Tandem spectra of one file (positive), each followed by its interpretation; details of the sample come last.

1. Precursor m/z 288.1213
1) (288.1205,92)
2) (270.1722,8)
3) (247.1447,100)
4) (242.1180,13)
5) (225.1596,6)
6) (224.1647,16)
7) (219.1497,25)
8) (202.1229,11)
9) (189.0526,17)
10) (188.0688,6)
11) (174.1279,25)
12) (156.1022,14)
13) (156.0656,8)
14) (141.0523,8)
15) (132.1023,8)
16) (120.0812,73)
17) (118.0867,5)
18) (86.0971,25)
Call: Likely formula C14H19NO4 ([M+Na]+, ion C14H19NNaO4+). Likely class: Carboxylic acids and derivatives. Another ion of the same compound would help confirm this. (p = 0.90). Observed at 283 s.

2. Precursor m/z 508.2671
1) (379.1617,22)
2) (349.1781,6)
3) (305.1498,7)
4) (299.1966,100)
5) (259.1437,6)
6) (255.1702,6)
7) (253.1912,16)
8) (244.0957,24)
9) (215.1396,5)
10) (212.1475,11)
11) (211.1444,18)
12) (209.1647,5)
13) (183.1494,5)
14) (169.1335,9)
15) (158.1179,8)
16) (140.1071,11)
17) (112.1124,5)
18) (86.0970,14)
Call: By mass alone: 158.1179 C8H16NO2+, 140.1071 C8H14NO+, 86.0970 C5H12N+. Observed at 290 s.

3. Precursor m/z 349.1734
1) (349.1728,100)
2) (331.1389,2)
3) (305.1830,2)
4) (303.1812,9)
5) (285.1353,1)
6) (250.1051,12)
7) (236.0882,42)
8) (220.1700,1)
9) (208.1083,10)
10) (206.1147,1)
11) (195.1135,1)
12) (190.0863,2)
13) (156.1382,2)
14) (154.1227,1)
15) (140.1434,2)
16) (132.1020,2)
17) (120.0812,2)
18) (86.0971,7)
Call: Fragment formulas: 250.1051 C11H17NNaO4+, 156.1382 C9H18NO+, 140.1434 C9H18N+, 132.1020 C6H14NO2+, 120.0812 C8H10N+, 86.0971 C5H12N+. Likely formula C16H26N2O5 ([M+Na]+, ion C16H26N2NaO5+). Observed at 305 s.

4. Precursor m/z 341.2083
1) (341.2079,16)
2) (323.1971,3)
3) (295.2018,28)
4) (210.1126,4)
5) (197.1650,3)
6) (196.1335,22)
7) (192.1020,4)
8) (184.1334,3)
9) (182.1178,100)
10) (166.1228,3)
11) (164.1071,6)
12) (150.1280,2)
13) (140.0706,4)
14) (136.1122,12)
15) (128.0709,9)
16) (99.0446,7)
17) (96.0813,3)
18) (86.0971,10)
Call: Assigned ions: 295.2018 C16H27N2O3+, 196.1335 C11H18NO2+, 182.1178 C10H16NO2+, 136.1122 C9H14N+, 128.0709 C6H10NO2+, 86.0971 C5H12N+. Likely formula C17H28N2O5 ([M+H]+, ion C17H29N2O5+). Likely class: Carboxylic acids and derivatives. (p = 0.85). Observed at 317 s.

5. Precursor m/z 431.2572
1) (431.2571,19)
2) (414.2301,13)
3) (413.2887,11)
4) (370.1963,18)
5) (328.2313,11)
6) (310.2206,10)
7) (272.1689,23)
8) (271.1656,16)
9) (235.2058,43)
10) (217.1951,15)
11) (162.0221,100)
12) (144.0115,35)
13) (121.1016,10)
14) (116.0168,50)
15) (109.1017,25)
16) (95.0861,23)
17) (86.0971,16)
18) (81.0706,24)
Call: Peaks explained: 162.0221 C5H8NO3S+, 116.0168 C4H6NOS+. Tentative composition C21H39N2O5S+. (p = 0.73). Observed at 338 s.
Possible structures for C21H38N2O5S [M+H]+ (probability): CCCCCCCCCCCCC=CC(SCC(N)C(=O)NCC(=O)O)C(=O)O: 0.23; other: 0.77

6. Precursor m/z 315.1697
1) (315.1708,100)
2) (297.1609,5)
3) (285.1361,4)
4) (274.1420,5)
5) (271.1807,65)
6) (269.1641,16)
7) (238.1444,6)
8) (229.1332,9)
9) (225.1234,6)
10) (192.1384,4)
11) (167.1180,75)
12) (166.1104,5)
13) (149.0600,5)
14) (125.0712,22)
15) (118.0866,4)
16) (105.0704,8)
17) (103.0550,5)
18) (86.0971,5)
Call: Fragment formulas: 271.1807 C17H23N2O+, 167.1180 C9H15N2O+, 125.0712 C6H9N2O+. Likely formula C18H22N2O3 ([M+H]+, ion C18H23N2O3+). (p = 0.76). Observed at 347 s.

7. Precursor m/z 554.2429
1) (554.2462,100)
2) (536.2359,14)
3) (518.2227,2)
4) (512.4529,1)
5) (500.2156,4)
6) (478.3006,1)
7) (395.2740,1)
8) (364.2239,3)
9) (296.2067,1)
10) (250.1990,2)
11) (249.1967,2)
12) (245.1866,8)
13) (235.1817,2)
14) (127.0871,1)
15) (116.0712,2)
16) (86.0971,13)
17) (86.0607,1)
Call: Precursor loses 2 H2O to 518.2227. By mass alone: 116.0712 C5H10NO2+, 86.0971 C5H12N+, 86.0607 C4H8NO+. Possible markers: 86.0971 (leucine or isoleucine immonium). Observed at 363 s.

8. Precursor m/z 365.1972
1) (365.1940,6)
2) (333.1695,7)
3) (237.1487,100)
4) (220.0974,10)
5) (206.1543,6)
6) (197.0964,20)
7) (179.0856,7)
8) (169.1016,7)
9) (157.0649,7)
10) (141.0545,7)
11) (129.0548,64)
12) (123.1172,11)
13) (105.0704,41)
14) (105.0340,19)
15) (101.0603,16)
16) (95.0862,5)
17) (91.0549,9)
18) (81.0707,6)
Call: Candidate ion formulas, none certain: C20H29O6+, score 0.46. By mass alone: 129.0548 C6H9O3+, 105.0704 C8H9+, 101.0603 C5H9O2+. Observed at 378 s.

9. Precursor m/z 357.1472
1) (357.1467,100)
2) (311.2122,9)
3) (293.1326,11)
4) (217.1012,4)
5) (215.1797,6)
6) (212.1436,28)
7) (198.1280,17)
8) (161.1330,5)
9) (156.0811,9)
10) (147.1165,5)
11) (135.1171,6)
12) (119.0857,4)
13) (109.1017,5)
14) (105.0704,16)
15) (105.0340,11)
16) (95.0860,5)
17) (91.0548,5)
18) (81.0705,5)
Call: Composition C22H22NaO3+; not identified further. Another ion of the same compound would help confirm this. Observed at 385 s.

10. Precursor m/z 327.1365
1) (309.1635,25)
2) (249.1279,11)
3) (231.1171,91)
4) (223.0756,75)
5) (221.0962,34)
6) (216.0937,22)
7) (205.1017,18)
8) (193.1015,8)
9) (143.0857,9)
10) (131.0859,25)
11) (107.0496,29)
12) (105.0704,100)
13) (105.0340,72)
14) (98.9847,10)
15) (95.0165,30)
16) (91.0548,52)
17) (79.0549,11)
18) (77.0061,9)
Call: Candidate ion formulas, none certain: C15H23N2O4S+, score 0.12. By mass alone: 107.0496 C7H7O+, 105.0704 C8H9+, 91.0548 C7H7+. Possible markers: 91.0548 (benzyl or tropylium). Observed at 389 s.

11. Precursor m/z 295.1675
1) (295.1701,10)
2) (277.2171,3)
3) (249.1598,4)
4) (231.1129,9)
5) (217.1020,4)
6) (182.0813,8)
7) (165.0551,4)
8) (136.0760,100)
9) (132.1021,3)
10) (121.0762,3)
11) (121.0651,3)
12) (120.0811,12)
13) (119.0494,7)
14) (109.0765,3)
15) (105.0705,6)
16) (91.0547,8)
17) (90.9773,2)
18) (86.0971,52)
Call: Candidate ion formulas, none certain: C15H24ClN4+, score 0.15. By mass alone: 136.0760 C8H10NO+, 120.0811 C8H10N+, 86.0971 C5H12N+. Possible markers: 136.0760 (tyrosine immonium), 86.0971 (leucine or isoleucine immonium). Observed at 392 s.

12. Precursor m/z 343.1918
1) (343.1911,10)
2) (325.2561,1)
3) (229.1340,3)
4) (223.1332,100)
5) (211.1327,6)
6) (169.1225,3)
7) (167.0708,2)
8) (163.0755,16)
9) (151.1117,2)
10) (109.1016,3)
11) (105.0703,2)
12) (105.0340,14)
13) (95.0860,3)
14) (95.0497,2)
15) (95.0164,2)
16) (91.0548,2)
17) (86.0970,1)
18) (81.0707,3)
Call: Fragments: 223.1332 C13H19O3+, 163.0755 C10H11O2+, 105.0340 C7H5O+. Tentative composition C21H27O4+. (p = 0.51). Observed at 396 s.

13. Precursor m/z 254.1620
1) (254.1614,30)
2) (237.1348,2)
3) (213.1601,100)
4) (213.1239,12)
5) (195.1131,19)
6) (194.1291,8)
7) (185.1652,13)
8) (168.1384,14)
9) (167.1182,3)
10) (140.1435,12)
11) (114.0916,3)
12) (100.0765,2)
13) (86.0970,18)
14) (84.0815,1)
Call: Assigned ions: 195.1131 C10H15N2O2+, 140.1435 C9H18N+, 86.0970 C5H12N+. Tentative composition C11H20N5O2+. Observed at 435 s.

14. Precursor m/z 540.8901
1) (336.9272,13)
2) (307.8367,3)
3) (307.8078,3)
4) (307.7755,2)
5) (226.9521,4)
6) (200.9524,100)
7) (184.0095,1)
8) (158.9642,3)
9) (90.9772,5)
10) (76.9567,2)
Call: Likely inorganic or metal-containing ion. (p = 0.80). Observed at 522 s.

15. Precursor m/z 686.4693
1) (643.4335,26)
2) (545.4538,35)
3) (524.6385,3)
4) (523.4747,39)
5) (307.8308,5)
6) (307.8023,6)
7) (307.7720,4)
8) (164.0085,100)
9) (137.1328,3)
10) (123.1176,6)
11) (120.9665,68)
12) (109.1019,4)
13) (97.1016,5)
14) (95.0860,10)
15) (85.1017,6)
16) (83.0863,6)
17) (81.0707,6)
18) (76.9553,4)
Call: By mass alone: 123.1176 C9H15+, 95.0860 C7H11+, 85.1017 C6H13+. Observed at 525 s.

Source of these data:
Organism or sample type: Alteromonas
Instrument: Q Exactive
Medium: iron-supplemented medium
Extract: PPL SPE, not acidified
Genotype: wild type
Dataset: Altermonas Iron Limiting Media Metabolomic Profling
